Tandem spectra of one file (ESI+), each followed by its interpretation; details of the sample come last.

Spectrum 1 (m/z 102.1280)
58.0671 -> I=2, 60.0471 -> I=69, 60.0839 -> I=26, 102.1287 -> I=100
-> Tentative composition C6H16N+. RT 259 s.

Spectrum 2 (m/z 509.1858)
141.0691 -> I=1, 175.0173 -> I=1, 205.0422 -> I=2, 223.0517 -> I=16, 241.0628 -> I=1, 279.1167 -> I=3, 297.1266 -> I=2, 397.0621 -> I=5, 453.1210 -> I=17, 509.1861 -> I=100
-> Likely metal adduct ion. RT 284 s.

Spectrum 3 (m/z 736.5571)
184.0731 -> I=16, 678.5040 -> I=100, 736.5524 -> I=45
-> Tentative composition C44H71N7NaO+. A better scan would help confirm this. RT 313 s.
Fragment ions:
184.0731: C10H11NNaO+
678.5040: C42H65N5NaO+ (C2H6N2 lost)
736.5524: C44H71N7NaO+ (precursor)

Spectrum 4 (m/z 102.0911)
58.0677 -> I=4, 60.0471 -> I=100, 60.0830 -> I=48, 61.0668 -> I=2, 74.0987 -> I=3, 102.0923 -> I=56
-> Tentative composition C5H12NO+. RT 269 s.

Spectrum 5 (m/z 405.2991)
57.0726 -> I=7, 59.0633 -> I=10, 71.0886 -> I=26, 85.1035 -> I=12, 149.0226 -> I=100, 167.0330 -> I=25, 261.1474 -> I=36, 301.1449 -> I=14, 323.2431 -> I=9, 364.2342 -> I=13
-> Likely formula C25H40O4 ([M+H]+, ion C25H41O4+). A better scan would help confirm this. RT 262 s.
Fragment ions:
149.0226: C8H5O3+
167.0330: C8H7O4+
261.1474: C16H21O3+ (C9H20O lost)
Candidates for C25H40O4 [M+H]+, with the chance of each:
CC(C)CCCCCCOC(=O)c1ccccc1C(=O)OCCCCCC(C)C: 14%
2-O-(6-methylheptyl) 1-O-nonyl benzene-1,2-dicarboxylate, CCCCCCCCCOC(=O)c1ccccc1C(=O)OCCCCCC(C)C: 9%
2-(15-methylhexadecoxycarbonyl)benzoic acid, CC(C)CCCCCCCCCCCCCCOC(=O)c1ccccc1C(=O)O: 6%
2-(14-methylhexadecoxycarbonyl)benzoic acid, CCC(C)CCCCCCCCCCCCCOC(=O)c1ccccc1C(=O)O: 4%
2-O-nonyl 1-O-octyl benzene-1,2-dicarboxylate, CCCCCCCCCOC(=O)c1ccccc1C(=O)OCCCCCCCC: 4%
none of these: 63%

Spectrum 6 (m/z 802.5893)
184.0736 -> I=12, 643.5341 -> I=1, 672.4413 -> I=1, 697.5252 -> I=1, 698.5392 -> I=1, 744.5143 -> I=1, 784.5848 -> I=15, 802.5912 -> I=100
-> Likely formula C44H84NO9P ([M+H]+, ion C44H85NO9P+). Class: Glycerophospholipids. RT 301 s.
Fragment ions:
184.0736: C5H15NO4P+
744.5143: C40H75NO9P+ (C4H10 lost)
784.5848: C44H83NO8P+ (H2O lost)
802.5912: C44H85NO9P+ (precursor)

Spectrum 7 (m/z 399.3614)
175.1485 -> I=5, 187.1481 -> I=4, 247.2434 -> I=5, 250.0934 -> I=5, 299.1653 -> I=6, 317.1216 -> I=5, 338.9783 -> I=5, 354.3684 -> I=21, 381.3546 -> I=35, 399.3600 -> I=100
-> The ion is C28H47O+. A better scan would help confirm this. RT 300 s.

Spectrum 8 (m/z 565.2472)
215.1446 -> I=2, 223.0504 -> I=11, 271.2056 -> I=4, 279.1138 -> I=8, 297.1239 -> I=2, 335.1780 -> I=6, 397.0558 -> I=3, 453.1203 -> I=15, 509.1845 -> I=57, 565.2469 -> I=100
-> Tentative composition C29H43O7P2+. RT 284 s.
Fragment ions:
271.2056: C19H27O+
279.1138: C15H20O3P+
453.1203: C21H27O7P2+ (C8H16 lost)
509.1845: C25H35O7P2+ (C4H8 lost)
565.2469: C29H43O7P2+ (precursor)

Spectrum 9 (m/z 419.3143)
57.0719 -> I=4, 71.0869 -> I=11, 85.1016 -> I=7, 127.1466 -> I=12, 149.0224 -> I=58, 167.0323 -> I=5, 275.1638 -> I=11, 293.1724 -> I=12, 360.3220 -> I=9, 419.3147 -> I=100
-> Likely formula C26H42O4 ([M+H]+, ion C26H43O4+). A better scan would help confirm this. RT 268 s.
Fragment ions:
85.1016: C6H13+
149.0224: C8H5O3+
275.1638: C17H23O3+ (C9H20O lost)
293.1724: C17H25O4+ (C9H18 lost)
419.3147: C26H43O4+ (precursor)
Candidates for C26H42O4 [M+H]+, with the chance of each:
bis(4,5-dimethylheptyl) benzene-1,2-dicarboxylate, CCC(C)C(C)CCCOC(=O)c1ccccc1C(=O)OCCCC(C)C(C)CC: 9%
CCCCC(C)CCCOC(=O)c1ccccc1C(=O)OCCCCCCC(C)C: 4%
bis(4,6-dimethylheptan-2-yl) benzene-1,2-dicarboxylate, CC(C)CC(C)CC(C)OC(=O)c1ccccc1C(=O)OC(C)CC(C)CC(C)C: 3%
bis(4,5,5-trimethylhexyl) benzene-1,2-dicarboxylate, CC(CCCOC(=O)c1ccccc1C(=O)OCCCC(C)C(C)(C)C)C(C)(C)C: 3%
none of these: 81%

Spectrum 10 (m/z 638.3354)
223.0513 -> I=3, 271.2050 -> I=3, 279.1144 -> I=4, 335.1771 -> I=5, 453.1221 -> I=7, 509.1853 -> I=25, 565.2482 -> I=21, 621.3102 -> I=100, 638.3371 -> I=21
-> Tentative composition C33H54NO7P2+. RT 290 s.
Fragment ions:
453.1221: C21H27O7P2+ (C12H27N lost)
509.1853: C25H35O7P2+ (C8H19N lost)
565.2482: C29H43O7P2+ (C4H11N lost)
621.3102: C33H51O7P2+ (NH3 lost)
638.3371: C33H54NO7P2+ (precursor)
Candidates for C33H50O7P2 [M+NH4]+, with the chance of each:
CC(C)(C)c1ccc(OP2OCC3(CO2)COP(=O)(Oc2ccc(C(C)(C)C)cc2C(C)(C)C)OC3)c(C(C)(C)C)c1: 39%
none of these: 61%

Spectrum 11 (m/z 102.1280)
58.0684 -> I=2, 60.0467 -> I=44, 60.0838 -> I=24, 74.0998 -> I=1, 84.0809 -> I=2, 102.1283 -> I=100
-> Tentative composition C6H16N+. RT 299 s.

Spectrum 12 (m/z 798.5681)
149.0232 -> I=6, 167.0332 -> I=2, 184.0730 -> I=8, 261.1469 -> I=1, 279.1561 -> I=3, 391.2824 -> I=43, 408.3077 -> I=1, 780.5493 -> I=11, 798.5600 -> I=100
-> A weak lead: PC 36:4;O, C44H80NO9P, [M+H]+. A better scan would help confirm this. RT 261 s.
Fragment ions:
149.0232: C8H5O3+
184.0730: C5H15NO4P+
391.2824: C24H39O4+
780.5493: C44H79NO8P+ (H2O lost)
798.5600: C44H81NO9P+ (precursor)

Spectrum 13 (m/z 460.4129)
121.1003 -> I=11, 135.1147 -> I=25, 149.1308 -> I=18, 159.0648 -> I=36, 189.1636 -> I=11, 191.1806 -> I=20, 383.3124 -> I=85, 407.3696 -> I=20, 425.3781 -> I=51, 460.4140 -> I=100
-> The ion is C30H54NO2+. A better scan would help confirm this. RT 282 s.

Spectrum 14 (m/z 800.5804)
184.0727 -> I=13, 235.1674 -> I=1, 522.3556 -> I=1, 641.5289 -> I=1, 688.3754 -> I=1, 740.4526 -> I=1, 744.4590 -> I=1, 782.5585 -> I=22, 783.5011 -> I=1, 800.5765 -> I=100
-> Tentative composition C44H83NO9P+. A better scan would help confirm this. RT 304 s.

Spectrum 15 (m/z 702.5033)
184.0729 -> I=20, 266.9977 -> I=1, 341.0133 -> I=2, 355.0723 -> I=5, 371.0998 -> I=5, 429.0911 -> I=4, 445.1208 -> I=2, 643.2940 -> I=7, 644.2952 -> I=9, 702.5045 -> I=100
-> Likely formula C38H72NO8P ([M+H]+, ion C38H73NO8P+). RT 283 s.

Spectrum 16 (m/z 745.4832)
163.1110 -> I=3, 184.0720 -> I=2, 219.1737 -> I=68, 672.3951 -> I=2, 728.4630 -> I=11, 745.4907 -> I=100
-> Tentatively CC(C)(C)c1cc(Cn2c(=O)n(Cc3cc(C(C)(C)C)c(O)c(C(C)(C)C)c3)c(=O)n(Cc3cc(C(C)(C)C)c(O)c(C(C)(C)C)c3)c2=O)ccc1O (C44H61N3O6, [M+NH4]+). Class: Benzene and substituted derivatives. RT 252 s.
Fragment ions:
219.1737: C15H23O+
728.4630: C44H62N3O6+ (NH3 lost)
745.4907: C44H65N4O6+ (precursor)
Candidates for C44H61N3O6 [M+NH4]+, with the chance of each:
CC(C)(C)c1cc(Cn2c(=O)n(Cc3cc(C(C)(C)C)c(O)c(C(C)(C)C)c3)c(=O)n(Cc3cc(C(C)(C)C)c(O)c(C(C)(C)C)c3)c2=O)ccc1O: 67%
none of these: 33%

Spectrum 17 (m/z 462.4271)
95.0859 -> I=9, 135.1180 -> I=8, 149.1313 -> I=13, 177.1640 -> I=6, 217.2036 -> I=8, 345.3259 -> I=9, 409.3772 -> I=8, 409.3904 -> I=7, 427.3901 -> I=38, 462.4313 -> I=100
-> Tentative composition C30H56NO2+. A better scan would help confirm this. RT 312 s.
Fragment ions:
95.0859: C7H11+
149.1313: C11H17+
177.1640: C13H21+
427.3901: C30H51O+ (H2O + NH3 lost)
462.4313: C30H56NO2+ (precursor)

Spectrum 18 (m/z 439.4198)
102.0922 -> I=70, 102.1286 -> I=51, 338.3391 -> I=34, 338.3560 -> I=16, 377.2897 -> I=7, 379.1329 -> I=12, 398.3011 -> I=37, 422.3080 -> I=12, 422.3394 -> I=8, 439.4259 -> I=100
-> By mass alone: 102.1286 C6H16N+, 102.0922 C5H12NO+. Formula: undetermined. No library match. RT 272 s.

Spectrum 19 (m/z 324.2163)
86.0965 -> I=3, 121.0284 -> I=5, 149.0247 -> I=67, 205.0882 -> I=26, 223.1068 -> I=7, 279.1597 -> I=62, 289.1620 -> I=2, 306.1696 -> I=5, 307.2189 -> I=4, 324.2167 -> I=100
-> Tentative composition C18H30NO4+. This spectrum alone may not be enough to confirm it. RT 302 s.

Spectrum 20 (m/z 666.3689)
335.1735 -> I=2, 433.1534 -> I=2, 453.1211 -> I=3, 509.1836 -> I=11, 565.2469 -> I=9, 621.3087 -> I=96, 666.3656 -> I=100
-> Precursor loses C2H7N to 621.3087. Tentative formulas, best first: C31H56NO14+ (95% of fragment height). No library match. RT 282 s.

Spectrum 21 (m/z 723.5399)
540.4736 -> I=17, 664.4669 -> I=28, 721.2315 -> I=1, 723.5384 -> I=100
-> A weak lead: SM 34:2;O2, C39H77N2O6P, [M+Na]+. RT 315 s.
Fragment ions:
664.4669: C36H68NNaO6P+ (C3H9N lost)
723.5384: C39H77N2NaO6P+ (precursor)

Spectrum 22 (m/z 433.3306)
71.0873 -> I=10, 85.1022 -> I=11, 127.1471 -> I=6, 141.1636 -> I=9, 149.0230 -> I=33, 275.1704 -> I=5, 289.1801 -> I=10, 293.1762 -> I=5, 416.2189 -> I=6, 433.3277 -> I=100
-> Likely formula C27H44O4 ([M+H]+, ion C27H45O4+). Class: Benzene and substituted derivatives. A better scan would help confirm this. RT 305 s.
Fragment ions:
127.1471: C9H19+
141.1636: C10H21+
149.0230: C8H5O3+
289.1801: C18H25O3+ (C9H20O lost)
293.1762: C17H25O4+ (C10H20 lost)
433.3277: C27H45O4+ (precursor)
Candidates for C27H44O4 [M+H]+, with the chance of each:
2-O-decyl 1-O-nonyl benzene-1,2-dicarboxylate, CCCCCCCCCCOC(=O)c1ccccc1C(=O)OCCCCCCCCC: 13%
none of these: 87%

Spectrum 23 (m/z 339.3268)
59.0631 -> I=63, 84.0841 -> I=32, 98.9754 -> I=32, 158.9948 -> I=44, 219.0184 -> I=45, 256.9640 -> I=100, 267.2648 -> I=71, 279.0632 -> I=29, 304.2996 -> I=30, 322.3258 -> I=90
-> Formula: undetermined. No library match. RT 294 s.

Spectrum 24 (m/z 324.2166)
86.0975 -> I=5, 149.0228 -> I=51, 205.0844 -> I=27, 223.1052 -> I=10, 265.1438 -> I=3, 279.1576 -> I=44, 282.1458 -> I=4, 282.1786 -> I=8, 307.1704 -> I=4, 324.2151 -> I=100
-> Tentative composition C18H30NO4+. A better scan would help confirm this. RT 264 s.
Fragment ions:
149.0228: C8H5O3+ (C10H25NO lost)
265.1438: C15H21O4+ (C3H9N lost)
279.1576: C16H23O4+ (C2H7N lost)
324.2151: C18H30NO4+ (precursor)

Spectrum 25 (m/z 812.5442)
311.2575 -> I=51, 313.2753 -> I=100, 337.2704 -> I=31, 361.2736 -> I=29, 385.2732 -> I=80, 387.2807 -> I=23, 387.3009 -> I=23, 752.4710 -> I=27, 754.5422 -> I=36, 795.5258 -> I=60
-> Probably PS 38:4, C44H78NO10P, as [M+H]+. RT 301 s.
Fragment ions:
311.2575: C19H35O3+
361.2736: C23H37O3+
387.3009: C22H44O3P+

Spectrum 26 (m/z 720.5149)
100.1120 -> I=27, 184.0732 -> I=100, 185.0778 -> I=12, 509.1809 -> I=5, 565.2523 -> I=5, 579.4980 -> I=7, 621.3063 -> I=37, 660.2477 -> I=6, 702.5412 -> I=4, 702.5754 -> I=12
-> Tentative composition C38H75NO9P+. This ion alone may not settle the call. RT 283 s.
Fragment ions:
100.1120: C6H14N+
184.0732: C5H15NO4P+
579.4980: C36H67O5+ (C2H8NO4P lost)

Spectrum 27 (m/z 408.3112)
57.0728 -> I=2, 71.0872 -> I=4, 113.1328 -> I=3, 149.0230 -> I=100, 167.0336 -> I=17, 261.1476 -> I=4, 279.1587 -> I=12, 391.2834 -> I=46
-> Likely formula C24H38O4 ([M+NH4]+, ion C24H42NO4+). Class: Benzene and substituted derivatives. RT 247 s.
Fragment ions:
149.0230: C8H5O3+
167.0336: C8H7O4+
279.1587: C16H23O4+ (C8H19N lost)
391.2834: C24H39O4+ (NH3 lost)
Candidates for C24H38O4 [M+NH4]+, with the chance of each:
Bis(2-ethylhexyl) terephthalate, CCCCC(CC)COC(=O)c1ccc(C(=O)OCC(CC)CCCC)cc1: 30%
bis(2-ethylhexyl) benzene-1,3-dicarboxylate, CCCCC(CC)COC(=O)c1cccc(C(=O)OCC(CC)CCCC)c1: 9%
dioctyl benzene-1,4-dicarboxylate, CCCCCCCCOC(=O)c1ccc(C(=O)OCCCCCCCC)cc1: 6%
bis(6-methylheptyl) benzene-1,3-dicarboxylate, CC(C)CCCCCOC(=O)c1cccc(C(=O)OCCCCCC(C)C)c1: 4%
dioctyl benzene-1,3-dicarboxylate, CCCCCCCCOC(=O)c1cccc(C(=O)OCCCCCCCC)c1: 4%
none of these: 47%

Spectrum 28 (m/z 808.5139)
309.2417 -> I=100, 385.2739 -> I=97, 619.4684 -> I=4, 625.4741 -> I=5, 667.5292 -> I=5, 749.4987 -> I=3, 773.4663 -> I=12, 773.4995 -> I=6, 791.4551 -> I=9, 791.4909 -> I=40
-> Tentative composition C44H75NO10P+. RT 263 s.
Fragment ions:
309.2417: C19H33O3+
385.2739: C25H37O3+
625.4741: C40H66O3P+ (C4H9NO7 lost)
667.5292: C43H71O5+ (CH4NO5P lost)

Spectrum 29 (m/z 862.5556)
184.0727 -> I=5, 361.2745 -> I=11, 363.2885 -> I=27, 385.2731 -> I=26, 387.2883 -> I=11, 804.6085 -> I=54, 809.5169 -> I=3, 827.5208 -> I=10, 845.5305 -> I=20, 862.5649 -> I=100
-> Precursor loses NH3 to 845.5305, H2O + NH3 to 827.5208. Formula: undetermined. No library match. RT 314 s.

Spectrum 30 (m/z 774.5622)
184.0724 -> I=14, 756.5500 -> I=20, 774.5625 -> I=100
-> Likely formula C42H80NO9P ([M+H]+, ion C42H81NO9P+). Class: Glycerophospholipids. RT 263 s.
Fragment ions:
184.0724: C5H15NO4P+
756.5500: C42H79NO8P+ (H2O lost)
774.5625: C42H81NO9P+ (precursor)

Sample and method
Organism or sample type: Homo sapiens
Genotype: GCKR P446L overexpression
Treatment: oleic acid 200 uM
Material: cultured hepatoma cells
Strain: HuH-7 Lok
Time: 24 h
Method: positive mode QTOF lipidomics
Medium: delipidated serum DMEM
Title: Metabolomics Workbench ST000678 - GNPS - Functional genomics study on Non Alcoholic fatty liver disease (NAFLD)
